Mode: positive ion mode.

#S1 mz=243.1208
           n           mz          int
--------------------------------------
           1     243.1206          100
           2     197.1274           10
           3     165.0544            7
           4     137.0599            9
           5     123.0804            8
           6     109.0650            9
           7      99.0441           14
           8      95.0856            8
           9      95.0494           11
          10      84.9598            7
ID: No formula scored well. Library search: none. tR 0.6 min.

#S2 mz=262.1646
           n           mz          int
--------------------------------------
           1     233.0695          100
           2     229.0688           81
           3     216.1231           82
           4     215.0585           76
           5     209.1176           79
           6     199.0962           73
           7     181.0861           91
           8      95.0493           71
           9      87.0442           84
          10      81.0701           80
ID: Tentative composition C12H24NO5+. Confidence 0.79. tR 0.6 min.
Assigned peaks: 81.0701: C6H9+ loss of C6H15NO5; 87.0442: C4H7O2+ loss of C8H17NO3; 95.0493: C6H7O+ loss of C6H17NO4; 181.0861: C10H13O3+ loss of C2H11NO2; 199.0962: C10H15O4+ loss of C2H9NO; 209.1176: C12H17O3+ loss of 2 H2O + NH3; 216.1231: C10H18NO4+ loss of C2H6O

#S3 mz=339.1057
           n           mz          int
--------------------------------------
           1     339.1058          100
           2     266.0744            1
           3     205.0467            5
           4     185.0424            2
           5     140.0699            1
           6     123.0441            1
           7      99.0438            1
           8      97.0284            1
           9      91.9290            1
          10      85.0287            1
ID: Tentative composition C14H20NaO8+. Confidence 0.84. tR 0.6 min.
Assigned peaks: 85.0287: C4H5O2+; 97.0284: C5H5O2+; 99.0438: C5H7O2+; 123.0441: C7H7O2+; 185.0424: C6H10NaO5+ loss of C8H10O3; 205.0467: C9H10NaO4+ loss of C5H10O4; 266.0744: C11H15NaO6+•; 339.1058: precursor

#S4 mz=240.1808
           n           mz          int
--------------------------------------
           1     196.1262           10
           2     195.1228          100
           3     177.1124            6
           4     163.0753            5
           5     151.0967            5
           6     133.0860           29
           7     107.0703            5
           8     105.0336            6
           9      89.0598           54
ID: Likely 3,6,9,12-Tetraoxatetradecan-1-ol, CCOCCOCCOCCOCCO (C10H22O5, [M+NH4]+). Likely class: Organooxygen compounds. Confidence 0.73. tR 0.6 min.
Assigned peaks: 89.0598: C4H9O2+ loss of C6H17NO3; 107.0703: C4H11O3+ loss of C6H15NO2; 151.0967: C6H15O4+ loss of C4H11NO; 177.1124: C8H17O4+ loss of C2H9NO; 195.1228: C8H19O5+ loss of C2H7N
Chance of each structure for C10H22O5 [M+NH4]+: 73% 3,6,9,12-Tetraoxatetradecan-1-ol, CCOCCOCCOCCOCCO; 27% none of these

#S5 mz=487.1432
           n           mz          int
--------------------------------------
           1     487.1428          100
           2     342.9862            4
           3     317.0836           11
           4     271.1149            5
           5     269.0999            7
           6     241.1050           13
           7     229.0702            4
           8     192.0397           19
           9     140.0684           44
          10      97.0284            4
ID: Tentative composition C19H28NaO13+. Confidence 0.52. tR 0.6 min.
Assigned peaks: 97.0284: C5H5O2+; 192.0397: C8H9NaO4+•; 229.0702: C10H13O6+; 241.1050: C10H18NaO5+; 269.0999: C11H18NaO6+; 271.1149: C11H20NaO6+; 317.0836: C11H18NaO9+ loss of C8H10O4; 487.1428: precursor

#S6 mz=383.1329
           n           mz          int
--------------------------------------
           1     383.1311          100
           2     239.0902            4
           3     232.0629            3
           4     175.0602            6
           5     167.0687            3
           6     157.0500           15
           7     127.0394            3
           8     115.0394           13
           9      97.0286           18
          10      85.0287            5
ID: Tentative composition C16H24NaO9+. A better scan would help confirm this. Confidence 0.68. tR 0.6 min.
Assigned peaks: 85.0287: C4H5O2+; 97.0286: C5H5O2+; 115.0394: C5H7O3+; 127.0394: C6H7O3+; 157.0500: C7H9O4+; 167.0687: C7H12NaO3+; 175.0602: C7H11O5+; 383.1311: precursor

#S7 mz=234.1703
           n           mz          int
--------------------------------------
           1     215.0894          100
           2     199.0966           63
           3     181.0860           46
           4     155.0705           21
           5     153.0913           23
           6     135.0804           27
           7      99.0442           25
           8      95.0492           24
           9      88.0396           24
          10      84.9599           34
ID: Tentative composition C11H24NO4+. tR 0.6 min.

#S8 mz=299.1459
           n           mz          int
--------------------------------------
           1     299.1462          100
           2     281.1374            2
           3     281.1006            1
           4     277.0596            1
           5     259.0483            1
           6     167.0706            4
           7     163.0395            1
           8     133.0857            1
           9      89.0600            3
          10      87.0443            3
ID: Tentative composition C13H24NaO6+. A better scan would help confirm this. tR 0.6 min.

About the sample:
Source: Homo sapiens
Mass spectrometer: Q Exactive
Run details: extract: ethanol-water (9:1); material: arm skin swab; time: day 2; method: C18 reverse phase, positive ESI, Q Exactive
